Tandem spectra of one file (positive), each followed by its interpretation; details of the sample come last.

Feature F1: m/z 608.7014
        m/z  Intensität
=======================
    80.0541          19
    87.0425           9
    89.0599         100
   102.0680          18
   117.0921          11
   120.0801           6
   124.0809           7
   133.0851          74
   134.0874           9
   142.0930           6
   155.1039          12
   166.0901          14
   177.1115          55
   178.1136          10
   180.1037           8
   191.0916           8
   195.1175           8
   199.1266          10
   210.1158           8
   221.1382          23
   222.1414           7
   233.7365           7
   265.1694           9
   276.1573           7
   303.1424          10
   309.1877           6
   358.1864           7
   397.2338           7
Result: Fragments with one fitting formula: 120.0801 C8H10N+, 89.0599 C4H9O2+. It comes off at 3.9 min.

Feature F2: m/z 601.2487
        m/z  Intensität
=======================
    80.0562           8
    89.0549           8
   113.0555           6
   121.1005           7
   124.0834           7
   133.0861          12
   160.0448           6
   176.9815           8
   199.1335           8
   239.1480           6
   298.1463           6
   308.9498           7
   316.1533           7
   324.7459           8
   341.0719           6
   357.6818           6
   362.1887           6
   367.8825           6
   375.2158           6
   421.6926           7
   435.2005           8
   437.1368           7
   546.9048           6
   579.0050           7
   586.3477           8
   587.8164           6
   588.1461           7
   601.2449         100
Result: Best ion formula, uncertain: C26H42NaO14+. Another ion of the same compound would help confirm this. It comes off at 4.1 min.

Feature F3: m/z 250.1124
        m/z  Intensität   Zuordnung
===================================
    97.9666           2
   116.8437           2
   134.0445          10
   152.0560           2
   152.9734           2
   155.1066           3
   165.0247           2
   168.0287           1
   182.0493          60 C6H8N5S+ (C5H8 lost)
   183.0482           7
   184.0452           4
   184.9343           2
   194.0475           8
   195.0535           4
   207.0998           2
   208.0542           2
   224.0758           2
   230.0964           2
   231.0183           2
   238.1077           2
   250.1115         100 C11H16N5S+ precursor
Result: Best ion formula, uncertain: C11H16N5S+. May be an in-source fragment. Estimated probability 0.71. It comes off at 4.0 min.

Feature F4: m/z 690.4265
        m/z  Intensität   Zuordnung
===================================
    89.0593           7   C4H9O2+
    97.0650           3    C6H9O+
   117.0909           7  C6H13O2+
   133.0857           7  C6H13O3+
   155.0702           5  C8H11O3+
   171.1071           7
   173.0955           4  C12H13O+
   177.1146           9 C11H15NO+•
   215.1269          47 C11H19O4+
   216.1272           5
   217.1333           4
   221.1360           4
   241.1461           6 C16H19NO+•
   259.1519          13
   303.1813           4
   347.2050           7 C17H31O7+
   361.7344           3
   391.2253           5
   419.6564           3
   435.2445           4
   463.1491           4
   479.2679           4
   523.3113           4
   655.3947          13
   673.3991           8 C31H61O15+ (NH3 lost)
   674.4107          10
   688.8937           5
   690.4244         100 C31H64NO15+ precursor
Result: C31H64NO15+; most likely C31H60O15 as [M+NH4]+. No structure assigned. This scan alone may not settle the call. Estimated probability 0.88. It comes off at 3.9 min.
Ranked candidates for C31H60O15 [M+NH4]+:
O=C(O)CCCCCCCC(=O)OCCOCCOCCOCCOCCOCCOCCOCCOCCOCCOCCO (in silico) 16%
something else 84%

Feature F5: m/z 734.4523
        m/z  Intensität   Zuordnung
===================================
    80.9489           4
    89.0578          18
   125.0969           7
   133.0848          12  C6H13O3+
   141.0543           5   C7H9O3+
   155.0698           4  C8H11O3+
   159.1164           5   C12H15+
   177.1137           9 C11H15NO+•
   201.1221           5
   215.1281          44 C11H19O4+
   216.1303           6
   217.1077           8 C10H17O5+
   239.1629           4 C14H23O3+
   259.1540          15 C13H23O5+
   265.1652           7 C12H25O6+
   303.1736           6  C22H23O+
   347.2114          16
   445.1212           5
   482.1382           5
   509.3254           7
   546.8134           4
   700.4152           5
   711.4584           5
   717.4239          16 C33H65O16+ (NH3 lost)
   718.4420           7
   731.3494           5
   731.3923           5
   734.4489         100 C33H68NO16+ precursor
Result: C33H68NO16+; most likely C33H64O16 as [M+NH4]+. No structure assigned. This scan alone may not settle the call. Estimated probability 0.88. It comes off at 4.0 min.
Ranked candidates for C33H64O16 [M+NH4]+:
O=C(O)CCCCCCCC(=O)OCCOCCOCCOCCOCCOCCOCCOCCOCCOCCOCCOCCO (in silico) 16%
something else 84%

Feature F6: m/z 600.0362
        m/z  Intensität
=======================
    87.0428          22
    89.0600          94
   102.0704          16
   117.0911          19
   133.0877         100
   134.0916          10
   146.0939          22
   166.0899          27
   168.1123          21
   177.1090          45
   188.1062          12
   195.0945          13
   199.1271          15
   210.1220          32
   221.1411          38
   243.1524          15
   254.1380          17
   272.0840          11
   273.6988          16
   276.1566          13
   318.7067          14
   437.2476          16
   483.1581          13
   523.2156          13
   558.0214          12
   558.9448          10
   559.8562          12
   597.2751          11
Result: Fragments with one fitting formula: 168.1123 C8H14N3O+, 117.0911 C6H13O2+, 89.0600 C4H9O2+. It comes off at 3.9 min.

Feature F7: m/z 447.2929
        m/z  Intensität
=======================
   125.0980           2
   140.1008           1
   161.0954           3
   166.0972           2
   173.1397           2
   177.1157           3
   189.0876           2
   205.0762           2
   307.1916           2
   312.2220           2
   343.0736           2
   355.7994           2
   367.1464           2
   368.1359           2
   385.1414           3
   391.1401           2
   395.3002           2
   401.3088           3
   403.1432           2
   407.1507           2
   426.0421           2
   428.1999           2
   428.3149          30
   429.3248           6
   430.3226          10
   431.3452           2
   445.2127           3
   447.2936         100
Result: Best ion formula, uncertain: C21H44NaO8+. Another ion of the same compound would help confirm this. It comes off at 4.0 min.

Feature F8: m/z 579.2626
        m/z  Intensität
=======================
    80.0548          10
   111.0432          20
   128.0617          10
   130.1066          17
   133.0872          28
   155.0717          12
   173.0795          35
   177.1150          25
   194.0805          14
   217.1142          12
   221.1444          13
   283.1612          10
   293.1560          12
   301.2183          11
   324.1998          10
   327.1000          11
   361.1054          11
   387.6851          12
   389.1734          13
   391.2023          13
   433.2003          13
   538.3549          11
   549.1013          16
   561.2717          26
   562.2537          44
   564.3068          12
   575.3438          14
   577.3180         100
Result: Best ion formula, uncertain: C26H43O14+. This scan alone may not settle the call. Much of the strong signal is not assigned to this ion. It comes off at 4.1 min.

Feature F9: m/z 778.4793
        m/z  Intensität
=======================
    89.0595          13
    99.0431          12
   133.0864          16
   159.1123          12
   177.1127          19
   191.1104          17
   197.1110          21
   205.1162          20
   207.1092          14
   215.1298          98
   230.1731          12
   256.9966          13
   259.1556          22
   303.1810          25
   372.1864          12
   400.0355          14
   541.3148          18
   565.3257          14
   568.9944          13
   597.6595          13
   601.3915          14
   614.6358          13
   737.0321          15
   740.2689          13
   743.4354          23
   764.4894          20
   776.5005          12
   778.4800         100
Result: Ion formula C35H72NO17+; adduct and structure open. This scan alone may not settle the call. It comes off at 4.0 min.

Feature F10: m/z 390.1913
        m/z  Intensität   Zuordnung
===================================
   115.9602           2
   125.1342           2
   135.1151           2
   137.0827           2   C6H9N4+
   147.1097           2
   149.0822           3   C7H9N4+
   154.9863           2
   162.0350           2
   163.0588           2
   168.0855           3
   172.9904           2
   193.0716          51 C8H9N4O2+ (C14H15N lost)
   194.0800           4
   198.1270          10 C14H16N+ (C8H8N4O2 lost)
   214.1657           2
   221.1411           2
   255.1594           6 C15H19N4+ (C7H5NO2 lost)
   256.1648           2
   322.1299          25 C17H16N5O2+ (C5H8 lost)
   323.1342           7
   334.1215           4
   340.6665           3
   360.0044           2
   371.2172           3
   375.2143           3
   383.6684           3
   387.8931           2
   390.1932         100 C22H24N5O2+ precursor
Result: Tentatively Roquefortine C, C=CC(C)(C)C12CC3C(O)=NC(=Cc4cnc[nH]4)C(=O)N3C1Nc1ccccc12 or a related isomer (C22H23N5O2, [M+H]+). Likely class: Indoles and derivatives. Estimated probability 0.65. It comes off at 4.0 min.
Ranked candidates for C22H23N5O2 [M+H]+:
Roquefortine C, C=CC(C)(C)C12CC3C(O)=NC(=Cc4cnc[nH]4)C(=O)N3C1Nc1ccccc12 43%
something else 57%

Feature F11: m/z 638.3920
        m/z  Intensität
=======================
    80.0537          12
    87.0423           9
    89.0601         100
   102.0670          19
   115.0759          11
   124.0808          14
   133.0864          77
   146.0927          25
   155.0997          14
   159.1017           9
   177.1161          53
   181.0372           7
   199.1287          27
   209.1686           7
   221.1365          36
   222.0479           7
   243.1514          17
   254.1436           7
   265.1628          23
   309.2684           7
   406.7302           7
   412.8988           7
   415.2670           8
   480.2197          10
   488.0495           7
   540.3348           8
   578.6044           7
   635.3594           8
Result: Fragments with one fitting formula: 159.1017 C8H15O3+, 89.0601 C4H9O2+. It comes off at 4.0 min.

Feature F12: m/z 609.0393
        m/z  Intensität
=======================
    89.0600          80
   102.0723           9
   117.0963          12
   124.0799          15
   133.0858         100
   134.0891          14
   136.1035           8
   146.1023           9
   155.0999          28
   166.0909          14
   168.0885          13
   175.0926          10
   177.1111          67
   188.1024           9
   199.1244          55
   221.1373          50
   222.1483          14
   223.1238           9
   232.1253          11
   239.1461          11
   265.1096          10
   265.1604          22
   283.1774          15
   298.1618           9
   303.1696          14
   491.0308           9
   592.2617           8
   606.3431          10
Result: Fragments with one fitting formula: 133.0858 C6H13O3+, 89.0600 C4H9O2+. It comes off at 4.0 min.

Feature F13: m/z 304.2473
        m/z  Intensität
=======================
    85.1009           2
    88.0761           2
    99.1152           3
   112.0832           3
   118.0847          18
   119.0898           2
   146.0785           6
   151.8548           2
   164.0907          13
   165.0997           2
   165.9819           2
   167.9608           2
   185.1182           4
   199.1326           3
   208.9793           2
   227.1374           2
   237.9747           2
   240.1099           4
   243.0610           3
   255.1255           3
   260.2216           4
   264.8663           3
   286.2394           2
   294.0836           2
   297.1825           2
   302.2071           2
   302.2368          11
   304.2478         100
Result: Best ion formula, uncertain: C16H34NO4+. This scan alone may not settle the call. It comes off at 4.0 min.

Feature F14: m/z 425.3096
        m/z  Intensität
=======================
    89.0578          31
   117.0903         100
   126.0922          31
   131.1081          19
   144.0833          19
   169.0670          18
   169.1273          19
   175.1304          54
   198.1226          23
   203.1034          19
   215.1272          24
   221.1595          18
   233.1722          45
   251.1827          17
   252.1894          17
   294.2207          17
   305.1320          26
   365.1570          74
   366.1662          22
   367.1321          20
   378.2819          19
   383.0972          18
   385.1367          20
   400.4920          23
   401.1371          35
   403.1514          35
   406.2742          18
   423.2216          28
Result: Best ion formula, uncertain: C21H45O8+. This scan alone may not settle the call. It comes off at 4.1 min.

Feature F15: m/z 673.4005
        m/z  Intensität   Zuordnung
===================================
    87.0438          13   C4H7O2+
    89.0488           7
    89.0611          14
   123.0820           7
   133.0838          30
   143.1021           7
   146.0916           8
   195.1139           7
   197.1183           7
   215.0977           8
   215.1281         100 C11H19O4+
   216.1334          34
   230.1564          11
   259.1523          17
   283.1801           9
   298.1677           7
   303.1790          10 C15H27O6+
   318.1870           7
   385.0849           9
   386.1326           7
   391.2355          10
   417.2406           8
   490.7311           7
   567.3251           8
   655.3867          29 C31H59O14+ (H2O lost)
   670.2609           9
   670.8563          11
   673.3989          27 C31H61O15+ precursor
Result: Best ion formula, uncertain: C31H61O15+. This scan alone may not settle the call. Estimated probability 0.75. It comes off at 4.0 min.

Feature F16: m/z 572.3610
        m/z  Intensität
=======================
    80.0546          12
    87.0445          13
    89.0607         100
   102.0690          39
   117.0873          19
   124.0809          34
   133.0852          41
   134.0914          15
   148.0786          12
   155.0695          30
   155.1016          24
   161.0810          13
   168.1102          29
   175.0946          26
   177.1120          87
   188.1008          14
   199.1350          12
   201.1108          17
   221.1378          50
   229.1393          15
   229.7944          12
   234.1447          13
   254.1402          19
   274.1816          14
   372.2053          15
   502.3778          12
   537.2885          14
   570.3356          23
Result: Best ion formula, uncertain: C26H54NO12+. This scan alone may not settle the call. It comes off at 4.1 min.

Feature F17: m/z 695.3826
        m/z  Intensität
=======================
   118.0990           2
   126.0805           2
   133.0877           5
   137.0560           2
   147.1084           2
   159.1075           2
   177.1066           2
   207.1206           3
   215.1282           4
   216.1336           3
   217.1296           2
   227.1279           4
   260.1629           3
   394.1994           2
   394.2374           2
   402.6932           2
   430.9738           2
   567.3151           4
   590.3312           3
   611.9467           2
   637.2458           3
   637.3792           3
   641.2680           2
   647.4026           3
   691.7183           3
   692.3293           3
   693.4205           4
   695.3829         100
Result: Ion formula C31H60NaO15+; adduct and structure open. Another ion of the same compound would help confirm this. It comes off at 4.0 min.

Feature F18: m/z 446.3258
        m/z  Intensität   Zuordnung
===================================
    81.0688           3
   128.0748           4
   148.1209           3
   161.1352           3
   164.0648           2
   189.0293           2
   211.1330           2
   267.1967           2
   293.1905           2
   339.1853           3
   363.2735           2
   428.3149         100 C27H42NO3+ (H2O lost)
   429.2635           2
   429.3136          33
   430.3316          18
   431.3353          10
   446.3277          16 C27H44NO4+ precursor
Result: Ion formula C27H44NO4+; adduct and structure open. This scan alone may not settle the call. Estimated probability 0.96. It comes off at 4.0 min.

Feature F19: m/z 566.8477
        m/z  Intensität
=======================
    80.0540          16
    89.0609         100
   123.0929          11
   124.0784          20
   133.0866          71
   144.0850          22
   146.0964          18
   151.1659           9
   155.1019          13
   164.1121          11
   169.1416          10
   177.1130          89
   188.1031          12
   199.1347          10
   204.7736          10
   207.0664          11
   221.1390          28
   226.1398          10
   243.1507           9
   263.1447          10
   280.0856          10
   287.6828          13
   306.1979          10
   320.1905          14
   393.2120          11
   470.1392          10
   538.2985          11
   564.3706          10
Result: Fragments with one fitting formula: 146.0964 C10H12N+. It comes off at 4.1 min.

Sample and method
Organism: Homo sapiens
Acquired on: maXis impact HD
Method: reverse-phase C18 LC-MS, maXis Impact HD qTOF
Material: stool (fecal swab)
Extract: 90% ethanol-water
Dataset: American Gut Phase 1 - Metabolomics
